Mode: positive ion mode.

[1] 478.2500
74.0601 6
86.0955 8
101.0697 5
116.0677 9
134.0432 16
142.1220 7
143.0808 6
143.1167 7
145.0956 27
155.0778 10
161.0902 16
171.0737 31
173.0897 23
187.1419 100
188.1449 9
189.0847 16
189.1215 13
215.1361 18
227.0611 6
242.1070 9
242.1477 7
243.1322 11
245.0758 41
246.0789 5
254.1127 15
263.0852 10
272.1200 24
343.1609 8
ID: Fragments with one fitting formula: 143.0808 C6H11N2O2+, 101.0697 C4H9N2O+, 86.0955 C5H12N+, 74.0601 C3H8NO+. Formula: undetermined. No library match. Observed at 40 s.

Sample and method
Sample origin: Mus musculus
Mass spectrometer: impact
Method: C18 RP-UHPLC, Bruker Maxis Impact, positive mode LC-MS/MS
